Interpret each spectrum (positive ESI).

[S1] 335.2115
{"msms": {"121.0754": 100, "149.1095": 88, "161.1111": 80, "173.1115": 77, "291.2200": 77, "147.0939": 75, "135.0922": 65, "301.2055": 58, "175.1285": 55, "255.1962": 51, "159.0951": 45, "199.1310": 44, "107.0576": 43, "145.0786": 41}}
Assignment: Losses from the precursor: CO2 to 291.2200. Formula: undetermined. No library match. Retention 4.7 min.

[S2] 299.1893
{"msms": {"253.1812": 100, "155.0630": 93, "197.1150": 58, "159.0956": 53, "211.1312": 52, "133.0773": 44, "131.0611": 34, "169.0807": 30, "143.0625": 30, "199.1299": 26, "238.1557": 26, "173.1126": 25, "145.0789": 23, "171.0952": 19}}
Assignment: Formula: undetermined. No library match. Retention 4.7 min.

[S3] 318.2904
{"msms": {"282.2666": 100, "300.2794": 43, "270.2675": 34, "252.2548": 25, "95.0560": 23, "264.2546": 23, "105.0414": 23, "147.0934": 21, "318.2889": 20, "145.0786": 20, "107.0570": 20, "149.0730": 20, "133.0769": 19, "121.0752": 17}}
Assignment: Losses from the precursor: H2O to 300.2794. Formula: undetermined. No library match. Retention 4.7 min.

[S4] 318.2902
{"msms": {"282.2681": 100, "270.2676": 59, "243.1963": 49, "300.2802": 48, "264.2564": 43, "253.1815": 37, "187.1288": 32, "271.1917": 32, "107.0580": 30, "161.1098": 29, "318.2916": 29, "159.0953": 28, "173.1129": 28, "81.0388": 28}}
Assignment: Losses from the precursor: 2 H2O to 282.2681. Formula: undetermined. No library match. Retention 4.7 min.

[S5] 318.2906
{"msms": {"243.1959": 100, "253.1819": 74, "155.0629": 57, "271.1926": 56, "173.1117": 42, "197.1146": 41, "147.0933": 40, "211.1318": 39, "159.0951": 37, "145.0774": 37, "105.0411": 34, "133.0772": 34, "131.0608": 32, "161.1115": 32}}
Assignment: Formula: undetermined. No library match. Retention 4.8 min.

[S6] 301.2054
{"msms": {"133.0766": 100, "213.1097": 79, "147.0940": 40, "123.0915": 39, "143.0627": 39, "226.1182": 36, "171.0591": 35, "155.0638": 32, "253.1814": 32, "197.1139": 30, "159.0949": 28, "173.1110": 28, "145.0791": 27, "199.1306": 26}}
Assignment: Fragments with one fitting formula: 123.0915 C7H11N2+. Formula: undetermined. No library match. Retention 4.8 min.

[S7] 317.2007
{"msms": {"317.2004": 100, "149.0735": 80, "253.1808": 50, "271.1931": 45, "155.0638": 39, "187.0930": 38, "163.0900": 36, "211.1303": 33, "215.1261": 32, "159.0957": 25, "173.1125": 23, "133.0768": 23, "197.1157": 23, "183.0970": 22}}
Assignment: Formula: undetermined. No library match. Retention 4.8 min.

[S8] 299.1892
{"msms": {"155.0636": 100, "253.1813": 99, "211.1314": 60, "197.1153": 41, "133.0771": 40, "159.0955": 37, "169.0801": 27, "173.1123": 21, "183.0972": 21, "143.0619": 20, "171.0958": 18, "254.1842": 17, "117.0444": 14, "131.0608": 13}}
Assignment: Formula: undetermined. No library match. Retention 4.8 min.

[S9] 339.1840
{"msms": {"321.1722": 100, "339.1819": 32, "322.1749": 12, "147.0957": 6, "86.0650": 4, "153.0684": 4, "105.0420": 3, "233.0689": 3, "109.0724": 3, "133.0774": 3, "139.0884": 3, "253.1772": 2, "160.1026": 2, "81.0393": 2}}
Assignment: Losses from the precursor: H2O to 321.1722. Tentative formulas, best first: C18H28ClN2O2+ (35% of fragment height); C17H28N2O3P+ (46% of fragment height); C15H31O6S+ (30% of fragment height). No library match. Retention 4.8 min.

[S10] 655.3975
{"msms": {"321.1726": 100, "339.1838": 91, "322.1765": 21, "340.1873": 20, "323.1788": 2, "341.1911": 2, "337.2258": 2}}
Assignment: Tentative composition C40H56NaO6+. Retention 4.8 min.

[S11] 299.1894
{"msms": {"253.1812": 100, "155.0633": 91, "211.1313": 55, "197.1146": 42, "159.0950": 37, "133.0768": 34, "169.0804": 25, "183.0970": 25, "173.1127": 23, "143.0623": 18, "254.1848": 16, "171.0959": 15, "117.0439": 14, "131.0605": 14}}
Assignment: Formula: undetermined. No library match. Retention 4.8 min.

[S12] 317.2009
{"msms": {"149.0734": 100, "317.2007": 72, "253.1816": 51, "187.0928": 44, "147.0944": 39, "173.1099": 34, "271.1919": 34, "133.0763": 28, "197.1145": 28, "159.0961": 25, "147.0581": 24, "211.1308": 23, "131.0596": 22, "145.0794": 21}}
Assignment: Fragments with one fitting formula: 133.0763 C8H9N2+. Formula: undetermined. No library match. Retention 4.8 min.

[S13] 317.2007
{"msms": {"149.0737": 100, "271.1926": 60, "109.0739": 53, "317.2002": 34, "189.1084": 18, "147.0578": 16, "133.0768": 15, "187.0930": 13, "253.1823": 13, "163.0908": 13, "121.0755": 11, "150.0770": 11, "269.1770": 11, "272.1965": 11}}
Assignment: Fragments with one fitting formula: 121.0755 C7H9N2+. Formula: undetermined. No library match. Retention 5.0 min.

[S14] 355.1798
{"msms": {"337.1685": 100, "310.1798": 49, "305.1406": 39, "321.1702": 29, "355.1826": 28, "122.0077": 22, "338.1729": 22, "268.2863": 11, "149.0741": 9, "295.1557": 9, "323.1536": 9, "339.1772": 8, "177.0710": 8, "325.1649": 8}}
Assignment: Losses from the precursor: H2O to 337.1685. Tentative formulas, best first: C17H28N2O4P+ (34% of fragment height). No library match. Retention 5.0 min.

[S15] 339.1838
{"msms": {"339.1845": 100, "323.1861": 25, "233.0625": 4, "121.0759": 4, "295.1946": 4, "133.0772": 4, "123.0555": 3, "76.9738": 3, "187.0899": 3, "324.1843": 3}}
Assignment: Fragments with one fitting formula: 123.0555 C6H7N2O+, 121.0759 C7H9N2+. Formula: undetermined. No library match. Retention 5.0 min.

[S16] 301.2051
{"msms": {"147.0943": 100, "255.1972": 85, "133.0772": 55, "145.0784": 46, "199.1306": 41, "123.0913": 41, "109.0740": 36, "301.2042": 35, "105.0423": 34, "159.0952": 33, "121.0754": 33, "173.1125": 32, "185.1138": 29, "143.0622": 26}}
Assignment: Fragments with one fitting formula: 123.0913 C7H11N2+. Formula: undetermined. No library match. Retention 5.0 min.

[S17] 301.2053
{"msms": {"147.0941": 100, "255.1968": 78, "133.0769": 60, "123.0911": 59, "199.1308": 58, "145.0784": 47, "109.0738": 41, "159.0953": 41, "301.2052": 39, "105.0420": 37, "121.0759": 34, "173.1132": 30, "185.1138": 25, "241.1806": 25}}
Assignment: Formula: undetermined. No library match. Retention 5.0 min.

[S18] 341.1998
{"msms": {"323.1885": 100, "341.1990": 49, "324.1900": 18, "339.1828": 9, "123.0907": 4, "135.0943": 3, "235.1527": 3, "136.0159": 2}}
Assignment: Losses from the precursor: H2O to 323.1885. Tentative formulas, best first: C15H33O6S+ (61% of fragment height); C18H30ClN2O2+ (61% of fragment height). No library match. Retention 5.0 min.

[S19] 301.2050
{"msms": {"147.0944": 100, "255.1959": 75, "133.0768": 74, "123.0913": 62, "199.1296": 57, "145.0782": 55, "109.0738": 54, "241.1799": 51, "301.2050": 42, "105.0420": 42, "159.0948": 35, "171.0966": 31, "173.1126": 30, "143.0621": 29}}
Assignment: Fragments with one fitting formula: 123.0913 C7H11N2+. Formula: undetermined. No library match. Retention 5.1 min.

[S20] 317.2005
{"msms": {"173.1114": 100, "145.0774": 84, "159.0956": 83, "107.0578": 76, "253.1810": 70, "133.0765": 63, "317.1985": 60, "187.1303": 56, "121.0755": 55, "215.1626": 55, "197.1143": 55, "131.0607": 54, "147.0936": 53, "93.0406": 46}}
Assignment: Fragments with one fitting formula: 133.0765 C8H9N2+, 131.0607 C8H7N2+, 121.0755 C7H9N2+. Formula: undetermined. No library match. Retention 5.1 min.

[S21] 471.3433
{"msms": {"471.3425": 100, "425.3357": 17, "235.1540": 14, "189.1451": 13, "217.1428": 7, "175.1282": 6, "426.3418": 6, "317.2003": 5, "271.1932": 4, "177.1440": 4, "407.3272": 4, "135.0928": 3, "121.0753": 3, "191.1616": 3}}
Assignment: Losses from the precursor: CH2O2 + H2O to 407.3272. Formula: undetermined. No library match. Retention 5.2 min.

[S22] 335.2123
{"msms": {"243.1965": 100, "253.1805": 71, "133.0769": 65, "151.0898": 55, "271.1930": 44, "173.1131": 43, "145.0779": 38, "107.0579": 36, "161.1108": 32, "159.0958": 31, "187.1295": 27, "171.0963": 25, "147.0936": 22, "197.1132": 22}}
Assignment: Formula: undetermined. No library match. Retention 5.2 min.

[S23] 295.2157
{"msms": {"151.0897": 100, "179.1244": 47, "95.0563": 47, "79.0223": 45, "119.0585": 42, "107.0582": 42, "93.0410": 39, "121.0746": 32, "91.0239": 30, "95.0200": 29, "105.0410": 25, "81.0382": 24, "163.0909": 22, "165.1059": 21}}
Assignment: Formula: undetermined. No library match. Retention 5.2 min.

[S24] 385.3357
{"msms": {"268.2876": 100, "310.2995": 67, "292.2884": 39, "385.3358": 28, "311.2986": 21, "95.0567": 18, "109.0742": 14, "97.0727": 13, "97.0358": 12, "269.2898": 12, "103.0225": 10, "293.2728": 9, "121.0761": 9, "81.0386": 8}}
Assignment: Fragments with one fitting formula: 121.0761 C7H9N2+. Formula: undetermined. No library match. Retention 5.4 min.

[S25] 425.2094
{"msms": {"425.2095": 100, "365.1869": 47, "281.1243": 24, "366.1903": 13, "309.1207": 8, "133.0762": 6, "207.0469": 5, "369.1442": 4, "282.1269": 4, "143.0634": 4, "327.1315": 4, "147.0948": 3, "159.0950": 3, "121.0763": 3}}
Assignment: Losses from the precursor: C2H4O2 to 365.1869. Fragments with one fitting formula: 133.0762 C8H9N2+, 121.0763 C7H9N2+. Formula: undetermined. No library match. Retention 5.7 min.

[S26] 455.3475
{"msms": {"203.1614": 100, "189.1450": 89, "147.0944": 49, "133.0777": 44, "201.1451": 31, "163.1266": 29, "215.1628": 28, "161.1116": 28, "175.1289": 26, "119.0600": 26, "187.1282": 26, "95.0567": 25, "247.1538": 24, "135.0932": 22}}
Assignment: Fragments with one fitting formula: 119.0600 C7H7N2+. Formula: undetermined. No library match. Retention 5.8 min.

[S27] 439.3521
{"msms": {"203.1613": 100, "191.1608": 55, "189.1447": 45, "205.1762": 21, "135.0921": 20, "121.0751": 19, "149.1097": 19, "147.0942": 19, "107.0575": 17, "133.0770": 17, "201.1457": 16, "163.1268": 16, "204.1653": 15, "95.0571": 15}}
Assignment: Fragments with one fitting formula: 135.0921 C8H11N2+. Formula: undetermined. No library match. Retention 5.9 min.

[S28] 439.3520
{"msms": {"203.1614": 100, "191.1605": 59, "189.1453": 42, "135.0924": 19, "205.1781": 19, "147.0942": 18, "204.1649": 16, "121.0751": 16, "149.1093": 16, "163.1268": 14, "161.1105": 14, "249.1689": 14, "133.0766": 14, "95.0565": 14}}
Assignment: Formula: undetermined. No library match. Retention 5.9 min.

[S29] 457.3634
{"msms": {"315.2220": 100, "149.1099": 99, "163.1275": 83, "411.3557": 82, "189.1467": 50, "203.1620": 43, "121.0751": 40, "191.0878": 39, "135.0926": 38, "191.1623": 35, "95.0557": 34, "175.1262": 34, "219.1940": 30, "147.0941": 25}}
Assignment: Formula: undetermined. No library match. Retention 6.0 min.

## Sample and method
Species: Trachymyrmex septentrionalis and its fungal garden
MS platform: impact HD
Extract: dichloromethane:methanol 2:1
Latitude and longitude as deposited: 34.93 N, 79.35 W
Material: fungus garden
Title: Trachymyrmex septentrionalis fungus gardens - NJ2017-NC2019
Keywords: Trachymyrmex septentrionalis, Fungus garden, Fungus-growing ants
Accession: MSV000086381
